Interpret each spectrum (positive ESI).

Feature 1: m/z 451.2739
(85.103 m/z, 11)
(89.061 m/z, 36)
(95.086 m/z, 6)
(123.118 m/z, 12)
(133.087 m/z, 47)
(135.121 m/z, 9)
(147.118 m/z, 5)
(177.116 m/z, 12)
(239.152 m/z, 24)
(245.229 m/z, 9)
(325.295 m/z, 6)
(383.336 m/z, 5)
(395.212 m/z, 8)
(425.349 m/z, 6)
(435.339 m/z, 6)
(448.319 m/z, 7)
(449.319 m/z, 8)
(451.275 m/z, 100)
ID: Losses from the precursor: C4H8 to 395.212. Small ions: 123.118 C9H15+, 89.061 C4H9O2+. Formula: undetermined. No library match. Observed at 475 s.

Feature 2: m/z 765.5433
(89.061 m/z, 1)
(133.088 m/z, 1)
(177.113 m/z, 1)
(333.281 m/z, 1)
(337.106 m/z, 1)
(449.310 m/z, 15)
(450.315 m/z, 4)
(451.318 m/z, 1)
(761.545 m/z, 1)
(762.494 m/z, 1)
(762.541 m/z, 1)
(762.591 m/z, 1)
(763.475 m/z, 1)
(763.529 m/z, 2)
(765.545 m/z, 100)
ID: Tentative composition C42H79NaO8P+. This ion alone may not settle the call. Observed at 479 s.

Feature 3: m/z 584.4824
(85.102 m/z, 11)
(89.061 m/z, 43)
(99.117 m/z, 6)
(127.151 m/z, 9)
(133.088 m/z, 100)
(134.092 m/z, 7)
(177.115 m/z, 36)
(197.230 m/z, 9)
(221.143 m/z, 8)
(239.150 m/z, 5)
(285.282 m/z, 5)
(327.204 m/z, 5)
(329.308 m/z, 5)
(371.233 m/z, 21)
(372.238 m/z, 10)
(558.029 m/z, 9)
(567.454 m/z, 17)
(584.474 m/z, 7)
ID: Losses from the precursor: NH3 to 567.454. Tentative composition C30H66NO9+. A better scan would help confirm this. Observed at 467 s.

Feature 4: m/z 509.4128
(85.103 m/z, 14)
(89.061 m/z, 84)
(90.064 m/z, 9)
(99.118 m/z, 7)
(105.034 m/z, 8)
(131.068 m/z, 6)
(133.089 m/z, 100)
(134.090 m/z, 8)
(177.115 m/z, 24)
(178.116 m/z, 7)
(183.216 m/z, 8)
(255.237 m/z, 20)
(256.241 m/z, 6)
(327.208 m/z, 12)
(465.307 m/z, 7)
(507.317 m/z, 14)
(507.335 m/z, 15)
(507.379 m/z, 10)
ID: Tentative composition C27H57O8+. A better scan would help confirm this. Observed at 464 s.

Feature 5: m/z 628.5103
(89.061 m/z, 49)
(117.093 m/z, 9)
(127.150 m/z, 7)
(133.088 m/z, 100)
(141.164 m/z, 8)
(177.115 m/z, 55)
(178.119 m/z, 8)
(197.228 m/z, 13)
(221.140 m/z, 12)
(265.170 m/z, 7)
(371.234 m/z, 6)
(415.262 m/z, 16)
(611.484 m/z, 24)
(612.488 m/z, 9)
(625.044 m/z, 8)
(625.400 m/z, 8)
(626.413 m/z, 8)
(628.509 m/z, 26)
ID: Losses from the precursor: NH3 to 611.484. Small ions: 141.164 C10H21+, 89.061 C4H9O2+. Formula: undetermined. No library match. Observed at 472 s.

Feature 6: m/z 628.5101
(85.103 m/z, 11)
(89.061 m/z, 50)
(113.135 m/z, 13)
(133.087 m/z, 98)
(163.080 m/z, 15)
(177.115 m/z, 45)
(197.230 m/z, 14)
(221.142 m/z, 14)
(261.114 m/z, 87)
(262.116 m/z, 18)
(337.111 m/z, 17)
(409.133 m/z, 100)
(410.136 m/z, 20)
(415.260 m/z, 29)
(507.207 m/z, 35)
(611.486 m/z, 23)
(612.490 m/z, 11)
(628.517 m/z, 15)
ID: Losses from the precursor: NH3 to 611.486. Tentative composition C32H70NO10+. A better scan would help confirm this. Observed at 465 s.

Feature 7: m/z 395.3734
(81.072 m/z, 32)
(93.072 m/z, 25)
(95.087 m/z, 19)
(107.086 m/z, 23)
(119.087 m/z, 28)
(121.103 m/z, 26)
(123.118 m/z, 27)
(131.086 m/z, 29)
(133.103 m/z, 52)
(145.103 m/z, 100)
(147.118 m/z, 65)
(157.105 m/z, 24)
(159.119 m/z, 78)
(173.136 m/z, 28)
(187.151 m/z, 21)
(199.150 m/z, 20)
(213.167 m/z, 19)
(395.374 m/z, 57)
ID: Small ions: 123.118 C9H15+, 121.103 C9H13+, 107.086 C8H11+, 95.087 C7H11+, 93.072 C7H9+, 81.072 C6H9+. Formula candidates: C29H47+ 0.14. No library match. Observed at 470 s.

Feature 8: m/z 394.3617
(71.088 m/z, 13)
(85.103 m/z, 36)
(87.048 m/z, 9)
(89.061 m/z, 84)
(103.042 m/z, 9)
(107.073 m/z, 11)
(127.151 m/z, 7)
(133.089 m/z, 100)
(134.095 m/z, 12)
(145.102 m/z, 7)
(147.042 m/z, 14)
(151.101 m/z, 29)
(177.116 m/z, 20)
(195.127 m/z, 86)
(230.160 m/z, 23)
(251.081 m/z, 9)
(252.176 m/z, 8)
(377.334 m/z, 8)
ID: Small ions: 89.061 C4H9O2+, 85.103 C6H13+. Formula: undetermined. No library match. Observed at 452 s.

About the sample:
Species: Homo sapiens
Acquired on: maXis
Study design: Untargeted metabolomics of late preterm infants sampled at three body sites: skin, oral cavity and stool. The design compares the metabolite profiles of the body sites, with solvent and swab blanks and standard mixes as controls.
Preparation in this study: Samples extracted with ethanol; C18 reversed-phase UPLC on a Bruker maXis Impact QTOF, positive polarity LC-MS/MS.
Method: C18 RP-UPLC maXis Impact positive mode
Material: feces
Clinical group: healthy late preterm infant
Tags: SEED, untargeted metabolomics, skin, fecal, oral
